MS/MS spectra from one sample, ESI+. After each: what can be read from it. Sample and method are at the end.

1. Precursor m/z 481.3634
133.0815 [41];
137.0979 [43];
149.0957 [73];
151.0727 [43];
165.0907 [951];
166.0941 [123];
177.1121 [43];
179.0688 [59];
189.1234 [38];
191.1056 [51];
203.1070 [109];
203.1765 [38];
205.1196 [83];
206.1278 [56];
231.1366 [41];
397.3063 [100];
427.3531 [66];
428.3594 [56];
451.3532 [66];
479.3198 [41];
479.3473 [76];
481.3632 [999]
By mass alone: 165.0907 C10H13O2+, 149.0957 C10H13O+. Candidate ion formulas, none certain: C27H49N2O5+ (67% of fragment height); C30H50NaO3+ (74% of fragment height). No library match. Elutes at 468 s.

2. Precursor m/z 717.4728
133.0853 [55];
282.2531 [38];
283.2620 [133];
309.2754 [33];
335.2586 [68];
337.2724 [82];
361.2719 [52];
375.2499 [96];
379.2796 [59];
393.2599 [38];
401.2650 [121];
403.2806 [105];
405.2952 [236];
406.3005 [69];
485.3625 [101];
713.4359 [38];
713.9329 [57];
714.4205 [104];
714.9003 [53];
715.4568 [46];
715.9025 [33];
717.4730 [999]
By mass alone: 133.0853 C6H13O3+. Often a marker: 133.0853 (polyethylene glycol unit); isomers are possible. Formula: undetermined. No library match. Elutes at 473 s.

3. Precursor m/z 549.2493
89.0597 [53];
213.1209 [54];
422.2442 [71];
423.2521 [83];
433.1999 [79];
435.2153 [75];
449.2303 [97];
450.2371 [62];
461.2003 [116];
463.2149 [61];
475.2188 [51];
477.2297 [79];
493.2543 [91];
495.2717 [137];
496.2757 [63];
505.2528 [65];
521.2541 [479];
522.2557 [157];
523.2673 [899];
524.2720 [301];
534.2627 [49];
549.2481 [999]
Neutral losses: CO to 521.2541. By mass alone: 89.0597 C4H9O2+. Formula: undetermined. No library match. Elutes at 474 s.

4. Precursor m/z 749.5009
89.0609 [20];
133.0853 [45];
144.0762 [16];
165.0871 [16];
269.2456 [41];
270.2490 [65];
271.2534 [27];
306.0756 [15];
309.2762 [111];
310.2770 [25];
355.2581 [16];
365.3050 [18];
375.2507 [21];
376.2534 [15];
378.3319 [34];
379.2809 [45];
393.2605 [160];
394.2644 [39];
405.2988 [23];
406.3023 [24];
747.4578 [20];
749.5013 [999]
By mass alone: 144.0762 C5H10N3O2+, 133.0853 C6H13O3+. Often a marker: 133.0853 (polyethylene glycol unit); isomers are possible. Formula: undetermined. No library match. Elutes at 476 s.

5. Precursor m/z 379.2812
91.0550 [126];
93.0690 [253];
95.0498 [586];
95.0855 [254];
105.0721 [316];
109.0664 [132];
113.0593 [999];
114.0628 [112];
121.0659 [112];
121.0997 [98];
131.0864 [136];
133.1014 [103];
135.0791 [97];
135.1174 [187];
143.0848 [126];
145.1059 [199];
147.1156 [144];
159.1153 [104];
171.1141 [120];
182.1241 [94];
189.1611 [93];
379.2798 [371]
By mass alone: 113.0593 C6H9O2+, 95.0855 C7H11+, 93.0690 C7H9+. Formula: undetermined. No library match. Elutes at 477 s.

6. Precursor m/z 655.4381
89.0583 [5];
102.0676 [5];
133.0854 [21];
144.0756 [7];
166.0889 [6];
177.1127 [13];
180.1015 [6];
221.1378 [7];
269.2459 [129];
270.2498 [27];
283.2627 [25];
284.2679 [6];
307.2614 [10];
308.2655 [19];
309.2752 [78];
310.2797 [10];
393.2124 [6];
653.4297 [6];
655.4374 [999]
By mass alone: 144.0756 C5H10N3O2+, 133.0854 C6H13O3+. Often a marker: 133.0854 (polyethylene glycol unit); isomers are possible. Formula: undetermined. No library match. Elutes at 485 s.

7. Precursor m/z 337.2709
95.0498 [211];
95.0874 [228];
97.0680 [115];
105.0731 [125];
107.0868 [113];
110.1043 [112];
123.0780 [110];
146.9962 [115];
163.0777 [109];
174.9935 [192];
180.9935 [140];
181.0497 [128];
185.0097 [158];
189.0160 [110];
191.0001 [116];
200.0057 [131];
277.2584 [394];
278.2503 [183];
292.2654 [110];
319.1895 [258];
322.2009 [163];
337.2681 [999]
The ion is C19H38NaO3+. This ion alone may not settle the call. Some main peaks are unassigned, so the spectrum may be mixed. Elutes at 492 s.

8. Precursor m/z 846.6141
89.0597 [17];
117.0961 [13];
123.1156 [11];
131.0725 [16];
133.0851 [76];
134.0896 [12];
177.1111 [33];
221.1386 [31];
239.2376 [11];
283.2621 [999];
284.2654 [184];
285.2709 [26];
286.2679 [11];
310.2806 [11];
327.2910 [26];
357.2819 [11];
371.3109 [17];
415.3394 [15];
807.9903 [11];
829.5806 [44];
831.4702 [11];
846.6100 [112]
Main product ions: 283.2621 C18H35O2+, 133.0851 C6H13O3+. Likely CCCCCCCCCCCCCCCC(=O)OCCOCCOCCOCCOCCOCCOCCOCCOCCOCCOCCOCCOCCO or a close isomer (C42H84O15, [M+NH4]+). Elutes at 498 s.
Possible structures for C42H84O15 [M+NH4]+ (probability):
CCCCCCCCCCCCCCCC(=O)OCCOCCOCCOCCOCCOCCOCCOCCOCCOCCOCCOCCOCCO, p=0.72
not listed, p=0.28

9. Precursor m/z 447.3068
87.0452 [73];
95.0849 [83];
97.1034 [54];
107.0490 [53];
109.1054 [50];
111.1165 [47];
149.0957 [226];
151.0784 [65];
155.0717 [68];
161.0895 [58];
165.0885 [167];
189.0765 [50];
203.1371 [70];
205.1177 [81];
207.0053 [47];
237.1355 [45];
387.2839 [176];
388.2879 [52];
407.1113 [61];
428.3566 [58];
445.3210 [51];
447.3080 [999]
Neutral losses: C2H4O2 to 387.2839. By mass alone: 149.0957 C10H13O+, 107.0490 C7H7O+, 95.0849 C7H11+. Formula: undetermined. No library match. Elutes at 516 s.

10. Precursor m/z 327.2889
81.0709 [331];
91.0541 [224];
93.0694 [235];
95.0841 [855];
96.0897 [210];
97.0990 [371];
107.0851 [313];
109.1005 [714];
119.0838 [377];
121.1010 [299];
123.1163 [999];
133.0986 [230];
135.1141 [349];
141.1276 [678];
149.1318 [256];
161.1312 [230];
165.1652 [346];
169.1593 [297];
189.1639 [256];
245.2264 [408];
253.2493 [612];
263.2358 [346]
Peaks explained: 141.1276 C9H17O+, 123.1163 C9H15+, 109.1005 C8H13+. Likely formula C20H38O3 ([M+H]+, ion C20H39O3+). Elutes at 520 s.

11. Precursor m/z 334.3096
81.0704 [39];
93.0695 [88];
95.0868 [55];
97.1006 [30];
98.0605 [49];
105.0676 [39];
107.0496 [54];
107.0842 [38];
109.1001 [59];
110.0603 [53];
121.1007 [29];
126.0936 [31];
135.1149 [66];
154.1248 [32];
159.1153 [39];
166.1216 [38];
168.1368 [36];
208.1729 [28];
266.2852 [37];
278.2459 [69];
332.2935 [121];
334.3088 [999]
Neutral losses: C4H8 to 278.2459. Fragments: 278.2459 C18H32NO+, 93.0695 C7H9+. The ion is C22H40NO+. Elutes at 520 s.

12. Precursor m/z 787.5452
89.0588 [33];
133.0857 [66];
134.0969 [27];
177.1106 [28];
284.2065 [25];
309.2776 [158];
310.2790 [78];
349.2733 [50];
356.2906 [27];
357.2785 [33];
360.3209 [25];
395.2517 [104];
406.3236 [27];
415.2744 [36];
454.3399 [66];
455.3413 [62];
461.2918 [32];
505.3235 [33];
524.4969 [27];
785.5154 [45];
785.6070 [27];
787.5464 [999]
By mass alone: 133.0857 C6H13O3+, 89.0588 C4H9O2+. Often a marker: 133.0857 (polyethylene glycol unit), 89.0588 (polyethylene glycol unit); isomers are possible. Formula: undetermined. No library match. Elutes at 523 s.

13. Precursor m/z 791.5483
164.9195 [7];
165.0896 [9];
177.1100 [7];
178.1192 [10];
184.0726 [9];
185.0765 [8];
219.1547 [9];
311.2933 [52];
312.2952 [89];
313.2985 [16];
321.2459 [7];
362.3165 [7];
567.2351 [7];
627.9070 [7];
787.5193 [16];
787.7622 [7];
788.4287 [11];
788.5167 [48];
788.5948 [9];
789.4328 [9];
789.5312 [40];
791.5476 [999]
The ion is C40H80NaO13+. This ion alone may not settle the call. Elutes at 536 s.

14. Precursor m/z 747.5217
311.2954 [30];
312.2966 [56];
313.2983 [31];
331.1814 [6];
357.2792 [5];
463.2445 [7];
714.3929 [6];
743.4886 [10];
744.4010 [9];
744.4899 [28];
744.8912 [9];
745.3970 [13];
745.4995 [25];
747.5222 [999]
The ion is C38H76NaO12+. This ion alone may not settle the call. Elutes at 538 s.

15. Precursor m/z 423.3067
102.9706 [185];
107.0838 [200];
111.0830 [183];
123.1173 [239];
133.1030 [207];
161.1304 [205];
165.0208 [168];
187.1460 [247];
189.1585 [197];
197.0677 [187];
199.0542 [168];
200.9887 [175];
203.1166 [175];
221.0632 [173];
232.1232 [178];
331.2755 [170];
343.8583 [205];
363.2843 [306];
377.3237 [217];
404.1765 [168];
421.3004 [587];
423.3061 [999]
Neutral losses: C2H4O2 to 363.2843. Formula: undetermined. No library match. Elutes at 538 s.

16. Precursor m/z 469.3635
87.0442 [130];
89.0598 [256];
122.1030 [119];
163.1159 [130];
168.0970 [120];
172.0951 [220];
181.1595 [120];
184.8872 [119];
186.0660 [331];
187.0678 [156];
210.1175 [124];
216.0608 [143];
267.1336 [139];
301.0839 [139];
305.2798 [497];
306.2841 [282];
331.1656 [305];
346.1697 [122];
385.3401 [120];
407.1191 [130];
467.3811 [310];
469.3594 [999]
By mass alone: 89.0598 C4H9O2+, 87.0442 C4H7O2+. Often a marker: 89.0598 (polyethylene glycol unit); isomers are possible. Formula: undetermined. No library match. Elutes at 543 s.

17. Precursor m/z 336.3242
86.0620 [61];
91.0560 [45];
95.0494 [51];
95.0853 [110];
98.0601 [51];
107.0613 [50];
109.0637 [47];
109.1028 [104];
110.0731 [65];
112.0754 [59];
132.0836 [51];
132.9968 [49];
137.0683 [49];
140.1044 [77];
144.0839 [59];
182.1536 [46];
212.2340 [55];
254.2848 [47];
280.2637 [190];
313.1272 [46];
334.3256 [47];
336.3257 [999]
Tentative composition C22H42NO+. This scan alone may not settle the call. Elutes at 549 s.

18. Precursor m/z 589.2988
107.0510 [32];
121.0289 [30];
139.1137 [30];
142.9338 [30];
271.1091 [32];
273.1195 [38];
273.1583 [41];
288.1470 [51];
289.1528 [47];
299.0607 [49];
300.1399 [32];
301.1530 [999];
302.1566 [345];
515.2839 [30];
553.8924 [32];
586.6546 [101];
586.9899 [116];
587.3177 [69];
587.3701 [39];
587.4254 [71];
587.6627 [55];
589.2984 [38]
Fragments: 301.1530 C17H21N2O3+, 289.1528 C16H21N2O3+, 273.1583 C16H21N2O2+. Likely formula C33H40N4O6 ([M+H]+, ion C33H41N4O6+). Elutes at 552 s.
Possible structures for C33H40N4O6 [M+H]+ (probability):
CCC1=C(C)C(=Cc2[nH]c(Cc3[nH]c(C=C4NC(=O)C(CC)=C4C)c(C)c3CCC(=O)O)c(CCC(=O)O)c2C)NC1=O, p=0.25
CCC1=C(C)C(=Cc2[nH]c(Cc3[nH]c(C=C4NC(=O)C(C)=C4CC)c(C)c3CCC(=O)O)c(CCC(=O)O)c2C)NC1=O, p=0.20
CCC1=C(C)C(=O)N=C1Cc1[nH]c(Cc2[nH]c(CC3=NC(=O)C(C)=C3CC)c(C)c2CCC(=O)O)c(CCC(=O)O)c1C, p=0.06
CCC1=C(C)C(=O)NC1=Cc1[nH]c(Cc2[nH]c(CC3=NC(=O)C(C)=C3CC)c(CCC(=O)O)c2C)c(C)c1CCC(=O)O, p=0.04
not listed, p=0.45

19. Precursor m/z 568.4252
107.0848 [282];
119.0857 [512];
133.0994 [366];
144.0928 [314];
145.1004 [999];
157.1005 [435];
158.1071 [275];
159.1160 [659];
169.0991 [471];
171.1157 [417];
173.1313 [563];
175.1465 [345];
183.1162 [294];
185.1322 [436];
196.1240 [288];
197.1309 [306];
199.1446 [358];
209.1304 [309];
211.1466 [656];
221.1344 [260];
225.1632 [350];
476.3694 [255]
By mass alone: 173.1313 C13H17+, 159.1160 C12H15+, 145.1004 C11H13+. Formula: undetermined. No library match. Elutes at 559 s.

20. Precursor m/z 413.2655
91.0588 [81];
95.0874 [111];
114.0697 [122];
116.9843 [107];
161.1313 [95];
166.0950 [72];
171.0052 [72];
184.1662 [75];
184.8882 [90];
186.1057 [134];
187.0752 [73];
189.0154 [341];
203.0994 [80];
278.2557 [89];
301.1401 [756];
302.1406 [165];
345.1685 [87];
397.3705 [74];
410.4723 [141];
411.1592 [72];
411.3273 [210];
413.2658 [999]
[M+Na]+ of C24H38O4; a weak lead is Dioctyl Phthalate, CCCCCCCCOC(=O)c1ccccc1C(=O)OCCCCCCCC or something close to it. Elutes at 560 s.

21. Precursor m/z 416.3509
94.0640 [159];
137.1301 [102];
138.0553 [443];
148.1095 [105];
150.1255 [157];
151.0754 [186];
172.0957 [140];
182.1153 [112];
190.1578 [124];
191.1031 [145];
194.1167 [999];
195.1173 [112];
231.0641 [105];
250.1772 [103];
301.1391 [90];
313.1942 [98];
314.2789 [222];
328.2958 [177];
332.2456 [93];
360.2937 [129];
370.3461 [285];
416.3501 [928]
Neutral losses: CH2O2 to 370.3461. Main product ions: 370.3461 C26H44N+, 194.1167 C11H16NO2+, 151.0754 C9H11O2+, 138.0553 C7H8NO2+. Tentative composition C27H46NO2+. Elutes at 567 s.

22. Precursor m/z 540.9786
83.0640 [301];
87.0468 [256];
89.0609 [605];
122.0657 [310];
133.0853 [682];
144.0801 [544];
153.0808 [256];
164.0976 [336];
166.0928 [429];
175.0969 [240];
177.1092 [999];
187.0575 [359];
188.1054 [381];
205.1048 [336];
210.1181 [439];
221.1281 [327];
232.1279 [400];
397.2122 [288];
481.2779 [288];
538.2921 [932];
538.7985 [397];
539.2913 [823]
By mass alone: 144.0801 C10H10N+, 133.0853 C6H13O3+. Often a marker: 133.0853 (polyethylene glycol unit); isomers are possible. Formula: undetermined. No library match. Elutes at 571 s.

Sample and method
Species: Homo sapiens
Instrument: maXis (Bruker Daltonics maXis series)
Preparation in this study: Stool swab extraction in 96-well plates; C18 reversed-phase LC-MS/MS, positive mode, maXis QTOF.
Dose: dilution factor 2
Material: human stool
Dataset: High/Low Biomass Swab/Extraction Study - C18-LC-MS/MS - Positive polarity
Keywords: HighBiomass, LowBiomass
